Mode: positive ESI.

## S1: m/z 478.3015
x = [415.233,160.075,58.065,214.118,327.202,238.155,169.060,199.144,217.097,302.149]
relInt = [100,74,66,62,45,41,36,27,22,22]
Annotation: Fragments with one fitting formula: 169.060 C7H9N2O3+, 58.065 C3H8N+. Candidate ion formulas, none certain: C24H40N5O5+ (score 0.22, explains 89%). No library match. It comes off at 248 s.

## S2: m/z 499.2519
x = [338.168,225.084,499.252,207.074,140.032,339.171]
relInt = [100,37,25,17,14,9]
annotation = ["C14H25N3NaO5+","C8H14N2NaO4+","precursor","C8H12N2NaO3+","C4H7NNaO3+",""]
Annotation: Tentative composition C24H36N4NaO6+. Estimated probability 0.54. It comes off at 257 s.

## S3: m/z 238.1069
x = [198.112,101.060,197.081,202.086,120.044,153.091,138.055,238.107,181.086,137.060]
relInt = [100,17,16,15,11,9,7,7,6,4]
annotation = ["","C5H9O2+","C10H13O4+","C12H12NO2+","C7H6NO+","C9H13O2+","C7H8NO2+","precursor","C10H13O3+","C8H9O2+"]
Annotation: The ion is C12H16NO4+. This scan alone may not settle the call. Estimated probability 0.96. It comes off at 251 s.

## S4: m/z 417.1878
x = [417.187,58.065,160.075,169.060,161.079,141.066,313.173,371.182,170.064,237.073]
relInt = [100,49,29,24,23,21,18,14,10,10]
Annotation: Losses from the precursor: CH2O2 to 371.182. Fragments with one fitting formula: 169.060 C7H9N2O3+, 141.066 C6H9N2O2+, 58.065 C3H8N+. Candidate ion formulas, none certain: C19H25N6O5+ (score 0.45, explains 92%). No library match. It comes off at 246 s.

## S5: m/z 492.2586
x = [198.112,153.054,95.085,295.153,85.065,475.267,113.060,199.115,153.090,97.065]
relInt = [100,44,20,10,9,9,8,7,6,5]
annotation = ["C10H16NO3+","C8H9O3+","C7H11+","C16H23O5+","C5H9O+","","C6H9O2+","","C9H13O2+","C6H9O+"]
Annotation: Tentative composition C26H38NO8+. Estimated probability 0.81. It comes off at 251 s.

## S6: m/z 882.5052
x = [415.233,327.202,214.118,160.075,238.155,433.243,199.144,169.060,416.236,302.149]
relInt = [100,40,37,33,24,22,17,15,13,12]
annotation = ["","","C9H16N3O3+","C10H10NO+","C12H20N3O2+","","C10H19N2O2+","C7H9N2O3+","","C16H20N3O3+"]
Annotation: [2M+NH4]+ of C22H32N4O5; a weak lead is CC(C)CC1NC(=O)C(C)N(C)C(=O)CNC(=O)C(C(O)c2ccccc2)N(C)C1=O or something close to it. Another ion of the same compound would help confirm this. Estimated probability 0.50. It comes off at 249 s.

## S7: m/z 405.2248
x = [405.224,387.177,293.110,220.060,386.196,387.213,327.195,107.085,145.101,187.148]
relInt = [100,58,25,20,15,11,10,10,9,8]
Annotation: The ion is C21H34NaO6+. This scan alone may not settle the call. It comes off at 252 s.

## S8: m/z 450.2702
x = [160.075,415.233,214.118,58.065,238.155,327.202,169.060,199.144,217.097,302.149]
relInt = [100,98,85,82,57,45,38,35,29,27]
annotation = ["C10H10NO+","C22H31N4O4+","C9H16N3O3+","C3H8N+","C12H20N3O2+","C15H27N4O4+","C7H9N2O3+","C10H19N2O2+","C12H13N2O2+","C16H20N3O3+"]
Annotation: [M+NH4]+ of C22H32N4O5; a weak lead is CC(C)CC1NC(=O)C(C)N(C)C(=O)CNC(=O)C(C(O)c2ccccc2)N(C)C1=O or something close to it. Likely class: Carboxylic acids and derivatives. Estimated probability 0.51. It comes off at 248 s.
Candidates for C22H32N4O5 [M+NH4]+, with the chance of each: CC(C)CC1NC(=O)C(C)N(C)C(=O)CNC(=O)C(C(O)c2ccccc2)N(C)C1=O 35%; something else 65%

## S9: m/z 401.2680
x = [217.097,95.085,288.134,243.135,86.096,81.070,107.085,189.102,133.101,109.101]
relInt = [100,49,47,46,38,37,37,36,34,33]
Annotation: Fragments with one fitting formula: 133.101 C10H13+, 109.101 C8H13+, 107.085 C8H11+, 95.085 C7H11+, 86.096 C5H12N+, 81.070 C6H9+. Formula: undetermined. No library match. It comes off at 250 s.

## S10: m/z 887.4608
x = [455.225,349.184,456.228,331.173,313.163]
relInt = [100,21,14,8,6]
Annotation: [2M+Na]+ of C22H32N4O5; a weak lead is CC(C)CC1NC(=O)C(C)N(C)C(=O)CNC(=O)C(C(O)c2ccccc2)N(C)C1=O or something close to it. Another ion of the same compound would help confirm this. Estimated probability 0.51. It comes off at 248 s.

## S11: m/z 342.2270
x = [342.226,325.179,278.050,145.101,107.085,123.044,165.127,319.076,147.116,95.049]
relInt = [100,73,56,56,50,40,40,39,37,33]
annotation = ["precursor","","","C11H13+","C8H11+","C7H7O2+","C11H17O+","","C11H15+","C6H7O+"]
Annotation: The ion is C18H32NO5+. This scan alone may not settle the call. Estimated probability 0.91. It comes off at 256 s.

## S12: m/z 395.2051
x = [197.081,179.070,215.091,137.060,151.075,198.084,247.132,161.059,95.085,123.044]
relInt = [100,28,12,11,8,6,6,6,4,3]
annotation = ["C10H13O4+","C10H11O3+","C10H15O5+","C8H9O2+","C9H11O2+","","C15H19O3+","C10H9O2+","C7H11+",""]
Annotation: Tentative composition C21H31O7+. This scan alone may not settle the call. Estimated probability 0.71. It comes off at 246 s.
Candidates for C21H30O7 [M+H]+, with the chance of each: Emerone C, Cc1oc(=O)c2c(c1C)OC1(C)C(C2)C(C)C(C)(O)OC1C(O)C(=O)C(C)C 24%; something else 76%

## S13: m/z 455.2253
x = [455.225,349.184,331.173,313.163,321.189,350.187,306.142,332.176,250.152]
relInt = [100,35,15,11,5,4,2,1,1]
annotation = ["precursor","C15H26N4NaO4+","C15H24N4NaO3+","C15H22N4NaO2+","C14H26N4NaO3+","","C13H21N3NaO4+","",""]
Annotation: [M+Na]+ of C22H32N4O5; a weak lead is CC(C)CC1NC(=O)C(C)N(C)C(=O)CNC(=O)C(C(O)c2ccccc2)N(C)C1=O or something close to it. Estimated probability 0.52. It comes off at 250 s.
Candidates for C22H32N4O5 [M+Na]+, with the chance of each: CC(C)CC1NC(=O)C(C)N(C)C(=O)CNC(=O)C(C(O)c2ccccc2)N(C)C1=O 52%; something else 48%

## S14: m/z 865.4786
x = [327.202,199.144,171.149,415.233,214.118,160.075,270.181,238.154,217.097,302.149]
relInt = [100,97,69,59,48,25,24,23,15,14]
annotation = ["","C10H19N2O2+","C9H19N2O+","","C9H16N3O3+","C10H10NO+","C13H24N3O3+","C12H20N3O2+","C12H13N2O2+","C16H20N3O3+"]
Annotation: Tentative composition C44H65N8O10+. Estimated probability 0.56. It comes off at 249 s.

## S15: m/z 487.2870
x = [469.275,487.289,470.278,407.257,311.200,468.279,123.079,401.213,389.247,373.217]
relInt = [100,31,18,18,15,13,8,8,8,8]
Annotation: Candidate ion formulas, none certain: C29H43O4S+ (score 0.24, explains 70%). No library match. It comes off at 254 s.

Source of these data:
Organism: Alternaria
Acquired on: Q Exactive
Preparation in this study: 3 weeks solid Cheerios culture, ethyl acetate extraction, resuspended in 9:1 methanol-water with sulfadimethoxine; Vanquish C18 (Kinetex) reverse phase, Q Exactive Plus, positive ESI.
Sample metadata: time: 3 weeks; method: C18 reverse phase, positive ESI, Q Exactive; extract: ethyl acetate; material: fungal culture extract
Dataset: Chemical and Genetic Fungal Diversity
